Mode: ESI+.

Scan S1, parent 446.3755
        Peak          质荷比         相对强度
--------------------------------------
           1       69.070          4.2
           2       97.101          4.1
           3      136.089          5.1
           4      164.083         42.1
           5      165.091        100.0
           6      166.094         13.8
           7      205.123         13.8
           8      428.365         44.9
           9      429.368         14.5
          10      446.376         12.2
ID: Neutral losses: H2O to 428.365. Tentative formulas, best first: C27H48N3O2+ 0.62. The first would be C27H47N3O2 as [M+H]+. Assuming C27H48N3O2+: fragment formulas: 428.365 C27H46N3O+, 205.123 C13H17O2+, 165.091 C10H13O2+, 97.101 C7H13+, 69.070 C5H9+. Observed at 432 s.

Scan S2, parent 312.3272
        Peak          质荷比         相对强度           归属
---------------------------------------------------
           1       55.055          5.0      C4H7+
           2       57.070          9.9      C4H9+
           3       60.045        100.0    C2H6NO+
           4       69.070          9.1      C5H9+
           5       71.086          7.9     C5H11+
           6       81.070          9.0      C6H9+
           7       83.086          8.4     C6H11+
           8       86.040          4.2
           9       95.086          8.9     C7H11+
          10       96.951          4.3
          11       97.065          7.1     C6H9O+
          12       97.101          4.5     C7H13+
          13      123.117          4.0     C9H15+
          14      132.856          4.0
          15      133.102          4.4
          16      161.133          6.6
          17      181.143          4.5
          18      182.018          4.5
          19      278.816          4.9
          20      312.327         35.1 C20H42NO+ precursor
ID: Tentative composition C20H42NO+. (p = 0.78). Observed at 432 s.

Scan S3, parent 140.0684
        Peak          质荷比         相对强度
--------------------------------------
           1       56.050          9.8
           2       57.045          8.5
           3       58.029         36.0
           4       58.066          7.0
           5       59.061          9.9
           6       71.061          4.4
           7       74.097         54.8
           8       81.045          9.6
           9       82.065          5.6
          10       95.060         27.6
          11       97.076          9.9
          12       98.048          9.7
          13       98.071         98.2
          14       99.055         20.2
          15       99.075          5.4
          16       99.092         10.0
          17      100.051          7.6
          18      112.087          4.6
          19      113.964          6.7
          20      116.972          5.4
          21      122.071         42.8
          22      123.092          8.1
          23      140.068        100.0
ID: Ion formula C5H11NNaO2+; adduct and structure open. Another ion of the same compound would help confirm this. Observed at 433 s.

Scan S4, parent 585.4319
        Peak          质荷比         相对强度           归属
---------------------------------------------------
           1       55.055          4.4      C4H7+
           2       67.055          7.6      C5H7+
           3       69.070          7.0      C5H9+
           4       81.070         13.4      C6H9+
           5       83.086          5.8     C6H11+
           6       93.070         16.1      C7H9+
           7       95.086         16.3     C7H11+
           8       97.101          5.4     C7H13+
           9      105.070          9.6      C8H9+
          10      107.086         13.6     C8H11+
          11      109.101         12.4     C8H13+
          12      119.086         23.1     C9H11+
          13      121.101         21.1
          14      131.086          7.6    C10H11+
          15      133.101         17.2    C10H13+
          16      135.117          9.7    C10H15+
          17      143.086          4.8    C11H11+
          18      145.102         16.7    C11H13+
          19      147.117         14.2    C11H15+
          20      157.101         10.7    C12H13+
          21      159.117         11.8    C12H15+
          22      167.107          7.0  C10H15O2+
          23      169.101          4.5    C13H13+
          24      171.117          6.1    C13H15+
          25      173.133          5.7    C13H17+
          26      175.149          5.7    C13H19+
          27      183.117          5.5    C14H15+
          28      185.133          4.9    C14H17+
          29      197.133          5.8    C15H17+
          30      211.148          4.0    C16H19+
          31      217.196          4.1    C16H25+
          32      218.199          4.3
          33      235.206          4.6   C16H27O+
          34      236.209          6.4
          35      299.139        100.0
          36      300.143         19.1
ID: Ion formula C40H57O3+; adduct and structure open. Likely class: Prenol lipids. (p = 1.00). Observed at 434 s.

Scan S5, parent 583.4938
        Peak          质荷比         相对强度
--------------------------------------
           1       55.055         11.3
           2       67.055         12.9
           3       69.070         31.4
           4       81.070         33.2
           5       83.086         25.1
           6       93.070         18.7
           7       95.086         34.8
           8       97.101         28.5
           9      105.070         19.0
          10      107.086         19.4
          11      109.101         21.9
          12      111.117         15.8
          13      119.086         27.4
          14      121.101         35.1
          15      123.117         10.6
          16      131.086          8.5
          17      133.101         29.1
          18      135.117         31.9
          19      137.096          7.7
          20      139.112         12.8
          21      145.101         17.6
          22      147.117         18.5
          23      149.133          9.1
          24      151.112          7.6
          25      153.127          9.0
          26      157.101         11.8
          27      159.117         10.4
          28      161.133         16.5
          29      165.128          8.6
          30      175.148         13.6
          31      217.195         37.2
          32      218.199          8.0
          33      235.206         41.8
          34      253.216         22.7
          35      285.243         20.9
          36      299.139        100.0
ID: By mass alone: 165.128 C11H17O+, 161.133 C12H17+, 159.117 C12H15+, 157.101 C12H13+, 153.127 C10H17O+, 151.112 C10H15O+, 149.133 C11H17+, 147.117 C11H15+, 145.101 C11H13+, 139.112 C9H15O+, 137.096 C9H13O+, 135.117 C10H15+, 133.101 C10H13+, 131.086 C10H11+, 123.117 C9H15+, 119.086 C9H11+, 111.117 C8H15+, 109.101 C8H13+, 107.086 C8H11+, 105.070 C8H9+, 97.101 C7H13+, 95.086 C7H11+, 93.070 C7H9+, 83.086 C6H11+, 81.070 C6H9+, 69.070 C5H9+, 67.055 C5H7+, 55.055 C4H7+. Observed at 434 s.

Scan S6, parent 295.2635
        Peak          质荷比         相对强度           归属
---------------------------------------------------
           1       55.055         29.4      C4H7+
           2       57.070         35.3      C4H9+
           3       67.055         53.8      C5H7+
           4       69.070        100.0      C5H9+
           5       71.086         15.8     C5H11+
           6       79.055         21.3      C6H7+
           7       81.070         96.4      C6H9+
           8       83.086         89.6     C6H11+
           9       85.101         17.5     C6H13+
          10       90.977         21.1
          11       93.070         33.7      C7H9+
          12       95.086         76.7     C7H11+
          13       97.065         18.2     C6H9O+
          14       97.101         71.4     C7H13+
          15      105.070         26.7      C8H9+
          16      107.086         33.2     C8H11+
          17      109.101         65.2     C8H13+
          18      111.117         26.0     C8H15+
          19      116.053         30.9
          20      119.086         30.7     C9H11+
          21      121.101         48.5
          22      123.080         17.6    C8H11O+
          23      123.117         38.1     C9H15+
          24      125.096         15.9    C8H13O+
          25      133.101         47.2    C10H13+
          26      135.117         36.6    C10H15+
          27      147.117         26.4    C11H15+
          28      149.133         37.9    C11H17+
          29      153.128         14.0   C10H17O+
          30      161.133         31.8    C12H17+
          31      163.148         17.0    C12H19+
          32      175.148         21.1
          33      179.143         14.2   C12H19O+
          34      189.164         14.3
          35      245.227         87.3    C18H29+
          36      263.237         63.8   C18H31O+
ID: A weak lead: FA 18:1;O methyl ester, C19H36O3, [M+H-H2O]+. (p = 0.66). Observed at 435 s.

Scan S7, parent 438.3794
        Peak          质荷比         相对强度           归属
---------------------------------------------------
           1       81.070         11.9      C6H9+
           2       83.086          4.4     C6H11+
           3       89.060        100.0
           4       90.063          4.5
           5       91.890         12.6
           6       91.893          8.5
           7       93.070          5.8      C7H9+
           8       95.086          5.7     C7H11+
           9      107.086          5.7     C8H11+
          10      109.101          5.1     C8H13+
          11      121.101          5.0
          12      133.086         69.1
          13      148.826          4.1
          14      149.133          5.1    C11H17+
          15      151.097          9.0   C6H15O4+
          16      177.113          6.0
          17      195.123          5.2   C8H19O5+
          18      218.798          4.8
          19      225.115          4.6
          20      237.746          4.6
          21      239.149         61.7  C10H23O6+
          22      240.153          6.2
          23      266.305          5.6
          24      275.216          4.4
          25      423.237          4.3
ID: C23H52NO6+; most likely C23H48O6 as [M+NH4]+. No structure assigned. Likely class: Organooxygen compounds. (p = 0.87). Observed at 436 s.
Ranked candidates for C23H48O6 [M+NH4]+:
2-[2-[2-[2-(2-tridecoxyethoxy)ethoxy]ethoxy]ethoxy]ethanol, CCCCCCCCCCCCCOCCOCCOCCOCCOCCO (0.13)
CCCCCCCCCCCC(C)OCCOCCOCCOCCOCCO (in silico) (0.08)
CCCCCCCC(CCCCC)OCCOCCOCCOCCOCCO (0.03)
not listed (0.76)

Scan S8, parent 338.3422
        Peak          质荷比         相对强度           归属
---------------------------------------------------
           1       60.045          9.9    C2H6NO+
           2       83.086          4.0     C6H11+
           3       88.076          6.0   C4H10NO+
           4      256.264         88.9  C16H34NO+
           5      257.267         13.4
           6      338.342        100.0 C22H44NO+ precursor
ID: [M+H]+ of C22H43NO; probably N-cyclohexylhexadecanamide, CCCCCCCCCCCCCCCC(=O)NC1CCCCC1 or a near isomer. Likely class: Fatty Acyls. (p = 0.73). Observed at 437 s.
Ranked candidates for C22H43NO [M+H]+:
N-cyclohexylhexadecanamide, CCCCCCCCCCCCCCCC(=O)NC1CCCCC1 (0.73)
not listed (0.27)

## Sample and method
Source: Mus musculus
MS platform: Q Exactive
Preparation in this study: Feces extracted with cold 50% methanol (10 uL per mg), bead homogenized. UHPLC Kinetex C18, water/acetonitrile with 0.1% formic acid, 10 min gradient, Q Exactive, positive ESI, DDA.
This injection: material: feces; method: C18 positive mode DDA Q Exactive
Data set: Maternal Infant Mouse Antibiotics
